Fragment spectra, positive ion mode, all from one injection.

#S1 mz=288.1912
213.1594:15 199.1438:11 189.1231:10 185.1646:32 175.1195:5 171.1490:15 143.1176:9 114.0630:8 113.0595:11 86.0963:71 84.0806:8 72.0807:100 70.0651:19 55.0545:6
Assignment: [M+H]+ of C13H25N3O4; a weak lead is Ile-Val-Gly, CCC(C)C(N)C(=O)NC(C(=O)NCC(=O)O)C(C)C or something close to it. Likely class: Polypeptides. tR 53 s.
Candidates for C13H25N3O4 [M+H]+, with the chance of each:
- 0.43 Ile-Val-Gly, CCC(C)C(N)C(=O)NC(C(=O)NCC(=O)O)C(C)C
- 0.04 Val-Ile-Gly, CCC(C)C(NC(=O)C(N)C(C)C)C(=O)NCC(=O)O
- 0.53 not listed
Peaks:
- 55.0545 C4H7+
- 70.0651 C4H8N+
- 72.0807 C4H10N+
- 84.0806 C5H10N+
- 86.0963 C5H12N+
- 113.0595 C6H9O2+
- 143.1176 C7H15N2O+
- 171.1490 C9H19N2O+
- 185.1646 C10H21N2O+
- 189.1231 C8H17N2O3+ (C5H9NO lost)
- 199.1438 C10H19N2O2+ (C3H7NO2 lost)
- 213.1594 C11H21N2O2+ (C2H5NO2 lost)

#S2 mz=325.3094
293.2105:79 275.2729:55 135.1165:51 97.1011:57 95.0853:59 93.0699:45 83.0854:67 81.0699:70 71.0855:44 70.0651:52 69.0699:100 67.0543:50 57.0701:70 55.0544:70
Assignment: Fragments with one fitting formula: 97.1011 C7H13+, 95.0853 C7H11+, 93.0699 C7H9+, 83.0854 C6H11+, 81.0699 C6H9+, 71.0855 C5H11+, 70.0651 C4H8N+, 69.0699 C5H9+, 67.0543 C5H7+, 57.0701 C4H9+, 55.0544 C4H7+. Commonly read as 70.0651 (proline immonium), though other structures fit. tR 58 s.

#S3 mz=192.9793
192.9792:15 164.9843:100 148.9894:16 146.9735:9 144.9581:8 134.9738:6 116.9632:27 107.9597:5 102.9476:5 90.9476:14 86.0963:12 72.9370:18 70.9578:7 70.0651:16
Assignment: Probably not a sample metabolite as such: iron adduct ion, FeC4H9O5+. tR 57 s.

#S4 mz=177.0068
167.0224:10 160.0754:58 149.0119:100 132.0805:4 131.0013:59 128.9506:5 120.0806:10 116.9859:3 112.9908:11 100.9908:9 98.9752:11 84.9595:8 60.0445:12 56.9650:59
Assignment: Probably not a sample metabolite as such: calcium adduct ion, CaC4H9O5+. tR 47 s.

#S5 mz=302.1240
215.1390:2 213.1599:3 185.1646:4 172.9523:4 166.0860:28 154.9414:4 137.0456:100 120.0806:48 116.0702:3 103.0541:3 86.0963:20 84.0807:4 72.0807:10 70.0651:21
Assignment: Tentative formulas, best first: C14H16N5O3+ (81% of fragment height); C14H24NO2S2+ (74% of fragment height). Top candidate: [M+H]+ of C14H15N5O3. If C14H16N5O3+: assigned ions: 166.0860 C9H12NO2+, 137.0456 C5H5N4O+, 120.0806 C8H10N+, 72.0807 C4H10N+, 70.0651 C4H8N+. tR 41 s.

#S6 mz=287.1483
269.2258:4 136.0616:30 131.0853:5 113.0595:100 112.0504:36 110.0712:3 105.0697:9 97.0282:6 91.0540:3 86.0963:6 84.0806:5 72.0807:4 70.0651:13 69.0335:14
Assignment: Fragments with one fitting formula: 136.0616 C5H6N5+, 113.0595 C6H9O2+, 112.0504 C4H6N3O+, 105.0697 C8H9+, 97.0282 C5H5O2+, 86.0963 C5H12N+, 84.0806 C5H10N+, 70.0651 C4H8N+, 69.0335 C4H5O+. Commonly read as 136.0616 (protonated adenine), though other structures fit. tR 49 s.

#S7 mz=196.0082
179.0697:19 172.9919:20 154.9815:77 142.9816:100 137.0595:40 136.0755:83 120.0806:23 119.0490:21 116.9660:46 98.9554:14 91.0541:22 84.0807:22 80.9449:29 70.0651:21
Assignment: Reads as metal adduct ion. tR 51 s.

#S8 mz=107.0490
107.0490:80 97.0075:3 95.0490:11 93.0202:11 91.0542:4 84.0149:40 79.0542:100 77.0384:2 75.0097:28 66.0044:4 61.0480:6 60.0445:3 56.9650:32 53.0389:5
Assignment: Ion formula C7H7O+; adduct and structure open. tR 46 s.

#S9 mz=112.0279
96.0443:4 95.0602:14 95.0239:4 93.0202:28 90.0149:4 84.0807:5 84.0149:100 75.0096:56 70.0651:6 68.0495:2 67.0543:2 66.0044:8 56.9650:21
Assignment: Unknown. tR 59 s.

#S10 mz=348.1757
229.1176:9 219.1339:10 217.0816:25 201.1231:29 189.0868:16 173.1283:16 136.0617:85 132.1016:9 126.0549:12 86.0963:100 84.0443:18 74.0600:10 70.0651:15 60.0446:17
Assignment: [M+H]+ of C14H25N3O7; a weak lead is Ser-Glu-Ile, CCC(C)C(NC(=O)C(CCC(=O)O)NC(=O)C(N)CO)C(=O)O or something close to it. tR 59 s.
Candidates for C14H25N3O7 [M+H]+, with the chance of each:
- 0.15 Ser-Glu-Ile, CCC(C)C(NC(=O)C(CCC(=O)O)NC(=O)C(N)CO)C(=O)O
- 0.85 not listed
Peaks:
- 60.0446 C2H6NO+
- 70.0651 C4H8N+
- 74.0600 C3H8NO+
- 84.0443 C4H6NO+
- 86.0963 C5H12N+
- 126.0549 C6H8NO2+
- 132.1016 C6H14NO2+
- 173.1283 C8H17N2O2+
- 189.0868 C7H13N2O4+
- 201.1231 C9H17N2O3+
- 217.0816 C8H13N2O5+
- 219.1339 C9H19N2O4+
- 229.1176 C10H17N2O4+

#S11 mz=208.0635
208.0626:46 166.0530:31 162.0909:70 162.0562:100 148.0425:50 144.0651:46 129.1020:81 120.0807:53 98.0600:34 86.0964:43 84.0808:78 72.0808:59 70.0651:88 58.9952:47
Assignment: Ion formula probably C7H14NO4S+. tR 42 s.
Candidates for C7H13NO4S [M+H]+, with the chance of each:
- 0.16 S-(2-Hydroxyethyl)-N-acetyl-cysteine, CC(=O)NC(CSCCO)C(=O)O
- 0.03 N-Acetylmethionine sulfoxide, CC(=O)NC(CCS(C)=O)C(=O)O
- 0.81 not listed
Peaks:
- 58.9952 C2H3S+
- 70.0651 C4H8N+
- 72.0808 C4H10N+
- 84.0808 C5H10N+
- 86.0964 C5H12N+
- 98.0600 C5H8NO+
- 144.0651 C6H10NO3+ (CH4OS lost)
- 148.0425 C5H10NO2S+ (C2H4O2 lost)
- 166.0530 C5H12NO3S+ (C2H2O lost)
- 208.0626 C7H14NO4S+ (precursor)

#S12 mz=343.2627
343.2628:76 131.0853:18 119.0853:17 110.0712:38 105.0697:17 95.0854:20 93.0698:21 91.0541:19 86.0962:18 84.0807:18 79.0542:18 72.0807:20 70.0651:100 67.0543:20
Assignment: Fragments with one fitting formula: 131.0853 C10H11+, 119.0853 C9H11+, 110.0712 C5H8N3+, 105.0697 C8H9+, 95.0854 C7H11+, 93.0698 C7H9+, 91.0541 C7H7+, 86.0962 C5H12N+, 84.0807 C5H10N+, 79.0542 C6H7+, 72.0807 C4H10N+, 70.0651 C4H8N+, 67.0543 C5H7+. Commonly read as 110.0712 (histidine immonium), 91.0541 (benzyl or tropylium), 86.0962 (leucine or isoleucine immonium), though other structures fit. tR 52 s.

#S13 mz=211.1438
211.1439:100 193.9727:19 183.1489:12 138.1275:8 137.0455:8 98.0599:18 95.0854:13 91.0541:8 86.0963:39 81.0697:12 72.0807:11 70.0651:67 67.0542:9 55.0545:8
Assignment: [M+H]+ of C11H18N2O2; probably Cyclo(proline-leucine), CC(C)CC1NC(=O)C2CCCN2C1=O or a near isomer. Likely class: Carboxylic acids and derivatives. tR 39 s.
Candidates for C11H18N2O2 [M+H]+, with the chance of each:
- 0.36 Cyclo(proline-leucine), CC(C)CC1NC(=O)C2CCCN2C1=O
- 0.64 not listed
Peaks:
- 55.0545 C4H7+
- 67.0542 C5H7+
- 70.0651 C4H8N+
- 72.0807 C4H10N+
- 81.0697 C6H9+
- 86.0963 C5H12N+
- 91.0541 C7H7+
- 95.0854 C7H11+
- 98.0599 C5H8NO+
- 138.1275 C9H16N+ (C2H3NO2 lost)
- 183.1489 C10H19N2O+ (CO lost)
- 211.1439 C11H19N2O2+ (precursor)

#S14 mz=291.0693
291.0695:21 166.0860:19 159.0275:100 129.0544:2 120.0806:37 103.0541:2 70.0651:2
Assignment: Likely Inosine, O=c1nc[nH]c2c1ncn2C1OC(CO)C(O)C1O (C10H12N4O5, [M+Na]+). Likely class: Purine nucleosides. tR 38 s.
Candidates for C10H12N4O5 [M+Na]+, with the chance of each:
- 0.83 Inosine, O=c1nc[nH]c2c1ncn2C1OC(CO)C(O)C1O
- 0.17 not listed
Peaks:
- 120.0806 C8H10N+
- 159.0275 C5H4N4NaO+
- 166.0860 C9H12NO2+
- 291.0695 C10H12N4NaO5+ (precursor)

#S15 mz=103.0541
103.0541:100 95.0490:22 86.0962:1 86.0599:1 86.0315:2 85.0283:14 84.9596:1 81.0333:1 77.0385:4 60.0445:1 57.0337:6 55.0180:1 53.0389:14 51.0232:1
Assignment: Ion formula C8H7+; adduct and structure open. tR 41 s.

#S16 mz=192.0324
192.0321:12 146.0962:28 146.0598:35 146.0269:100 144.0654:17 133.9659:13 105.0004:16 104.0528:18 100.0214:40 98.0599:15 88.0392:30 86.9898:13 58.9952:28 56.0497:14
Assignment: Likely formula C6H9NO4S ([M+H]+, ion C6H10NO4S+). Likely class: Carboxylic acids and derivatives. tR 39 s.
Candidates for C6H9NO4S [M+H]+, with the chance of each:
- 0.29 2-methyl-1,3-thiazolidine-2,4-dicarboxylic acid, CC1(C(=O)O)NC(C(=O)O)CS1
- 0.16 2-(carboxymethyl)-1,3-thiazolidine-4-carboxylic acid, O=C(O)CC1NC(C(=O)O)CS1
- 0.09 thiomorpholine-3,5-dicarboxylic acid, O=C(O)C1CSCC(C(=O)O)N1
- 0.46 not listed
Peaks:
- 56.0497 C3H6N+
- 58.9952 C2H3S+
- 86.9898 C3H3OS+
- 88.0392 C3H6NO2+
- 98.0599 C5H8NO+ (CH2O3S lost)
- 100.0214 C4H6NS+ (C2H4O4 lost)
- 104.0528 C4H10NS+ (C2O4 lost)
- 105.0004 C3H5O2S+ (C3H5NO2 lost)
- 144.0654 C6H10NO3+ (OS lost)
- 146.0269 C5H8NO2S+ (CH2O2 lost)
- 192.0321 C6H10NO4S+ (precursor)

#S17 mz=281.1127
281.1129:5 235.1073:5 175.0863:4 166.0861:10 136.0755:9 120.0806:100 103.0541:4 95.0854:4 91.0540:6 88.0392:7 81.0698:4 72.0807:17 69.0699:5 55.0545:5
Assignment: [M+H]+ of C13H16N2O5; probably Asp-Phe, NC(CC(=O)O)C(=O)NC(Cc1ccccc1)C(=O)O or a near isomer. Likely class: Carboxylic acids and derivatives. tR 40 s.
Candidates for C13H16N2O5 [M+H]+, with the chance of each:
- 0.71 Asp-Phe, NC(CC(=O)O)C(=O)NC(Cc1ccccc1)C(=O)O
- 0.09 beta-aspartyl-phenylalanine, NC(CC(=O)NC(Cc1ccccc1)C(=O)O)C(=O)O
- 0.20 not listed
Peaks:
- 55.0545 C4H7+
- 69.0699 C5H9+
- 72.0807 C4H10N+
- 81.0698 C6H9+
- 88.0392 C3H6NO2+
- 91.0540 C7H7+
- 103.0541 C8H7+
- 120.0806 C8H10N+
- 136.0755 C8H10NO+
- 166.0861 C9H12NO2+
- 235.1073 C12H15N2O3+ (CH2O2 lost)
- 281.1129 C13H17N2O5+ (precursor)

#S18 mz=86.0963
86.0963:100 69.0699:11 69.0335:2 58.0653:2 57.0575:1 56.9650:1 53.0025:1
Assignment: Likely formula C5H11N ([M+H]+, ion C5H12N+). tR 57 s.
Candidates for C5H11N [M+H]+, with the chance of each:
- 0.07 pentan-2-imine, CCCC(C)=N
- 0.07 Piperidine, C1CCNCC1
- 0.86 not listed
Peaks:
- 58.0653 C3H8N+ (C2H4 lost)
- 69.0699 C5H9+ (NH3 lost)
- 86.0963 C5H12N+ (precursor)

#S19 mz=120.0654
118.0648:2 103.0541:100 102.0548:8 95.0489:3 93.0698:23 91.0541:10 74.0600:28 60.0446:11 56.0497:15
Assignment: Ion formula C4H10NO3+; adduct and structure open. Possibly formed in the source. tR 50 s.

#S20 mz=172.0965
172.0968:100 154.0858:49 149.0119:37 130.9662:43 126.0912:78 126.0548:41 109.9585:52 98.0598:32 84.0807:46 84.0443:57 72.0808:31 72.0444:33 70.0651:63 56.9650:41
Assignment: Ion formula probably C8H14NO3+. tR 48 s.
Peaks:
- 70.0651 C4H8N+
- 72.0444 C3H6NO+
- 72.0808 C4H10N+
- 84.0443 C4H6NO+ (C4H8O2 lost)
- 84.0807 C5H10N+ (C3H4O3 lost)
- 98.0598 C5H8NO+ (C3H6O2 lost)
- 126.0548 C6H8NO2+ (C2H6O lost)
- 126.0912 C7H12NO+ (CH2O2 lost)
- 154.0858 C8H12NO2+ (H2O lost)
- 172.0968 C8H14NO3+ (precursor)

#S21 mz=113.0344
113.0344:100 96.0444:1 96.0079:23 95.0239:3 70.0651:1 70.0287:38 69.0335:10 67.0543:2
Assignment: [M+H]+ of C4H4N2O2; a weak lead is Uracil, O=c1cc[nH]c(=O)[nH]1 or something close to it. Likely class: Diazines. tR 46 s.
Candidates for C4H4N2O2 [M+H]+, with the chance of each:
- 0.40 Uracil, O=c1cc[nH]c(=O)[nH]1
- 0.60 not listed
Peaks:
- 70.0287 C3H4NO+ (HNCO lost)
- 95.0239 C4H3N2O+ (H2O lost)
- 96.0079 C4H2NO2+ (NH3 lost)
- 113.0344 C4H5N2O2+ (precursor)

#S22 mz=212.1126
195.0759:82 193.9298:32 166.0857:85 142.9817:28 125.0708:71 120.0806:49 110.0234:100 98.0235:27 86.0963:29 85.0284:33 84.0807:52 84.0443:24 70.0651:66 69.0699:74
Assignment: Fragments with one fitting formula: 125.0708 C6H9N2O+. tR 48 s.

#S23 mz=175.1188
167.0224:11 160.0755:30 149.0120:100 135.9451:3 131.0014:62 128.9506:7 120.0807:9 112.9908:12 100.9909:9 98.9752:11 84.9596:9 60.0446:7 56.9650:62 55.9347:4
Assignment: Ion formula C6H15N4O2+; adduct and structure open. A better scan would help confirm this. Some main peaks are unassigned, so the spectrum may be mixed. tR 60 s.

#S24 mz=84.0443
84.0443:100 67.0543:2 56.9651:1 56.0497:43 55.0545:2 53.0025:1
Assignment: Likely formula C4H5NO ([M+H]+, ion C4H6NO+). tR 61 s.
Peaks:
- 56.0497 C3H6N+ (CO lost)
- 84.0443 C4H6NO+ (precursor)

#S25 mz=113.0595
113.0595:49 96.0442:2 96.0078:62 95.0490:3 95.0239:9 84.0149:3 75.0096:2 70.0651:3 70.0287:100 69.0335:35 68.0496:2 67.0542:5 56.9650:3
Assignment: Likely formula C6H8O2 ([M+H]+, ion C6H9O2+). tR 61 s.

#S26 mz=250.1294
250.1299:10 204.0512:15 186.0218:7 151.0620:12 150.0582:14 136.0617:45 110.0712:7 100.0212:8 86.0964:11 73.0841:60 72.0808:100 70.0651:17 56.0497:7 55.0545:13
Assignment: Fragments with one fitting formula: 136.0617 C5H6N5+, 110.0712 C5H8N3+, 86.0964 C5H12N+, 72.0808 C4H10N+, 70.0651 C4H8N+, 56.0497 C3H6N+, 55.0545 C4H7+. Commonly read as 136.0617 (protonated adenine), 70.0651 (proline immonium), though other structures fit. tR 60 s.

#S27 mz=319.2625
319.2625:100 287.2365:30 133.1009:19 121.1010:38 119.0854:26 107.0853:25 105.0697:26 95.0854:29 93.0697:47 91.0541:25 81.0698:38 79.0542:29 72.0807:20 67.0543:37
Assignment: Mass differences fit CH4O to 287.2365. Fragments with one fitting formula: 133.1009 C10H13+, 121.1010 C9H13+, 119.0854 C9H11+, 107.0853 C8H11+, 105.0697 C8H9+, 95.0854 C7H11+, 93.0697 C7H9+, 91.0541 C7H7+, 81.0698 C6H9+, 79.0542 C6H7+, 72.0807 C4H10N+, 67.0543 C5H7+. Commonly read as 91.0541 (benzyl or tropylium), though other structures fit. tR 43 s.

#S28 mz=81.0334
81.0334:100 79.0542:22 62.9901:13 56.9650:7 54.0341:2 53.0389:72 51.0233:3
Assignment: Ion formula probably C5H5O+. tR 58 s.
Candidates, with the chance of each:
- 0.24 Furfuryl alcohol, OCc1ccco1 as [M+H-H2O]+
- 0.05 cyclopent-2-yn-1-one, O=C1C#CCC1 as [M+H]+
- 0.71 not listed
Peaks:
- 53.0389 C4H5+ (CO lost)
- 81.0334 C5H5O+ (precursor)

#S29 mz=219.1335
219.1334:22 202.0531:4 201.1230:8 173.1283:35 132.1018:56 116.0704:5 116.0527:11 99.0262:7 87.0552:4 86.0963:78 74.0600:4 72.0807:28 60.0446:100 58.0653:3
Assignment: Likely formula C9H18N2O4 ([M+H]+, ion C9H19N2O4+). Likely class: Carboxylic acids and derivatives. tR 41 s.
Candidates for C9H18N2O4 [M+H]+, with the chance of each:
- 0.30 Serylleucine, CC(C)CC(NC(=O)C(N)CO)C(=O)O
- 0.13 Ser-Ile, CCC(C)C(NC(=O)C(N)CO)C(=O)O
- 0.57 not listed
Peaks:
- 60.0446 C2H6NO+
- 72.0807 C4H10N+
- 86.0963 C5H12N+
- 87.0552 C3H7N2O+
- 116.0704 C5H10NO2+
- 132.1018 C6H14NO2+ (C3H5NO2 lost)
- 173.1283 C8H17N2O2+ (CH2O2 lost)
- 201.1230 C9H17N2O3+ (H2O lost)
- 219.1334 C9H19N2O4+ (precursor)

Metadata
Organism: Mus musculus
Mass spectrometer: Q Exactive
Study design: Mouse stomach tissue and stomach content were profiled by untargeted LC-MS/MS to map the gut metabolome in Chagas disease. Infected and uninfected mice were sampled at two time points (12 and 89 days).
Sample metadata: material: stomach tissue; method: C8 reverse phase, positive ESI, Q Exactive Plus, ddMS2; health: uninfected; time: 89 days; stomach position: right
Dataset: Mice GIMap Stomach Positive
